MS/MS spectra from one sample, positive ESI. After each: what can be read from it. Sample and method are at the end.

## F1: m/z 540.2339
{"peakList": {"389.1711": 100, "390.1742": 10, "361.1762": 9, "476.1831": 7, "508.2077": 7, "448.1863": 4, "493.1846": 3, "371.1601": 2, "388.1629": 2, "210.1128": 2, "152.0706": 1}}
Ranked ion formulas (unconfirmed): C28H34N3O8+ 0.23.

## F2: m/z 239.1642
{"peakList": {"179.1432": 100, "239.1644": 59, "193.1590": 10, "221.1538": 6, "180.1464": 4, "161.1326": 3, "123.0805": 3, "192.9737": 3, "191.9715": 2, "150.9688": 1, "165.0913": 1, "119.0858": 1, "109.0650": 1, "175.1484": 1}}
[M+H]+ of C14H22O3; a weak lead is 3,4-Dimethyl-5-pentyl-2-furanpropanoic acid, CCCCCc1oc(CCC(=O)O)c(C)c1C or something close to it.
Ranked candidates for C14H22O3 [M+H]+: 3,4-Dimethyl-5-pentyl-2-furanpropanoic acid, CCCCCc1oc(CCC(=O)O)c(C)c1C: 44% | other: 56%
Annotated peaks: 179.1432 C12H19O+ | 193.1590 C13H21O+ | 221.1538 C14H21O2+ | 239.1644 C14H23O3+ precursor

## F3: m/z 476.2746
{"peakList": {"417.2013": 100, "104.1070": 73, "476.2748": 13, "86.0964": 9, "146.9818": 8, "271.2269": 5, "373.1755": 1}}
A weak lead: LPC 13:0, C21H44NO7P, [M+Na]+.
Annotated peaks: 86.0964 C5H12N+ | 104.1070 C5H14NO+ | 146.9818 C2H5NaO4P+ | 271.2269 C16H31O3+ | 417.2013 C18H35NaO7P+ | 476.2748 C21H44NNaO7P+ precursor

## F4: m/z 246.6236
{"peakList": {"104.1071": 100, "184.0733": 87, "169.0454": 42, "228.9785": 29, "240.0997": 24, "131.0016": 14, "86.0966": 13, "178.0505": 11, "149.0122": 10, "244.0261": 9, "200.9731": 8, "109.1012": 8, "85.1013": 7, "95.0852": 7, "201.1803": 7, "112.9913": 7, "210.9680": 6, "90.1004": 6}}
Not annotated.

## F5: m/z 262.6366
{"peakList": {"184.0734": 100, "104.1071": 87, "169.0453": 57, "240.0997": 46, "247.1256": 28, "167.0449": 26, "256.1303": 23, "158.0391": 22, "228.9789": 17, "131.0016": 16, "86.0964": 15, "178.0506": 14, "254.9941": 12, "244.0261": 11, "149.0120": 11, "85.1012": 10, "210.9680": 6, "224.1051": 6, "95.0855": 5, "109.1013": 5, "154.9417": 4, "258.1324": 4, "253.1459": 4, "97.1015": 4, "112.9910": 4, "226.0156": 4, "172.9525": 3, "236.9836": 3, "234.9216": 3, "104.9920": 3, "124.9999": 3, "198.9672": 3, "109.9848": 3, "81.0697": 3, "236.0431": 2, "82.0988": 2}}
No confident match or formula.

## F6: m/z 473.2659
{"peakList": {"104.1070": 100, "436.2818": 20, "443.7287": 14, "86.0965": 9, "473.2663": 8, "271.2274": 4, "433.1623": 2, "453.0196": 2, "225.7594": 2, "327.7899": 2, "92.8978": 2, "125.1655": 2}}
Low-mass fragments fit 104.1070 C5H14NO+, 86.0965 C5H12N+. Commonly read as 104.1070 (choline), though other structures fit.

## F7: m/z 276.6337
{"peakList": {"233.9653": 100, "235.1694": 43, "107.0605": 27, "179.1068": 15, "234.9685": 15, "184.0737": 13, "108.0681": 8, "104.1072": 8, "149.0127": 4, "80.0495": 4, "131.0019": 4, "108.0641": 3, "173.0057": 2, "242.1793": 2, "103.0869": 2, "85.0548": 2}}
Unassigned.

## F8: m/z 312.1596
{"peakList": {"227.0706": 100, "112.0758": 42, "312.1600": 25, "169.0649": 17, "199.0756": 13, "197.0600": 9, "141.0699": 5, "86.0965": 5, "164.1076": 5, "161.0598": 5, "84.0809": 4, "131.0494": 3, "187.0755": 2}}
[M+H]+ of C19H21NO3, probably Piperettine, O=C(C=CC=CC=Cc1ccc2c(c1)OCO2)N1CCCCC1.
Ranked candidates for C19H21NO3 [M+H]+: Piperettine, O=C(C=CC=CC=Cc1ccc2c(c1)OCO2)N1CCCCC1: 71% | other: 29%
Annotated peaks: 86.0965 C5H12N+ | 112.0758 C6H10NO+ | 141.0699 C11H9+ | 161.0598 C10H9O2+ | 164.1076 C10H14NO+ | 169.0649 C12H9O+ | 197.0600 C13H9O2+ | 199.0756 C13H11O2+ | 227.0706 C14H11O3+ | 312.1600 C19H22NO3+ precursor

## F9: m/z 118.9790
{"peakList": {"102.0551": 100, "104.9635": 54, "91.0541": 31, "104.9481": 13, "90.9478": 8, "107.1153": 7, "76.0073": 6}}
No annotation.

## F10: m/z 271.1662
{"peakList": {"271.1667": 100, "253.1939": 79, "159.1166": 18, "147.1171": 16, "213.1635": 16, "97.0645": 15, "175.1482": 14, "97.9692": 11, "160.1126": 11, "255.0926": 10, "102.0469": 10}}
Composition C16H24NaO2+; not identified further. Another ion of the same compound would help confirm this.

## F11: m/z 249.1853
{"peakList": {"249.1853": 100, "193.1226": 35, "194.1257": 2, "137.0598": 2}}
[M+H]+ of C16H24O2, probably 3',5'-Bis(tert-butyl)-4'-hydroxyacetophenone, CC(=O)c1cc(C(C)(C)C)c(O)c(C(C)(C)C)c1.
Ranked candidates for C16H24O2 [M+H]+: 3',5'-Bis(tert-butyl)-4'-hydroxyacetophenone, CC(=O)c1cc(C(C)(C)C)c(O)c(C(C)(C)C)c1: 86% | 1-(3,5-dibutyl-4-hydroxyphenyl)ethanone, CCCCc1cc(C(C)=O)cc(CCCC)c1O: 4% | other: 10%
Annotated peaks: 137.0598 C8H9O2+ | 193.1226 C12H17O2+ | 249.1853 C16H25O2+ precursor

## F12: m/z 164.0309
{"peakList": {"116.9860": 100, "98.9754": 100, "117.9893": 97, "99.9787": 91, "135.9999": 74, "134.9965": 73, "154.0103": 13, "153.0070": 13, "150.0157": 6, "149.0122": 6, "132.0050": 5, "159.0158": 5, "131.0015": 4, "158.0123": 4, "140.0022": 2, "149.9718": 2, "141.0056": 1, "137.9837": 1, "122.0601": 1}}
Losses from the precursor: C2H4 to 135.9999, C2H6O to 117.9893.

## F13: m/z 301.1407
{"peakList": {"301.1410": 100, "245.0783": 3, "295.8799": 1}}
Ion C16H22NaO4+, likely [M+Na]+ of C16H22O4; structure open. Class: Benzene and substituted derivatives. Another ion of the same compound would help confirm this.
Annotated peaks: 245.0783 C12H14NaO4+ | 301.1410 C16H22NaO4+ precursor

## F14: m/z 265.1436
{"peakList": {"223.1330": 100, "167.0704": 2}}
Ion C15H21O4+, likely [M+H]+ of C15H20O4; structure open.
Annotated peaks: 223.1330 C13H19O3+

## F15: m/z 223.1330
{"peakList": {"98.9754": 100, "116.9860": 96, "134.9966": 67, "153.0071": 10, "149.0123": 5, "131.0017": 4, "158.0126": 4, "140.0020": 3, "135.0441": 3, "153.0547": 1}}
Reads as calcium adduct ion (CaC7H23N2O3+).
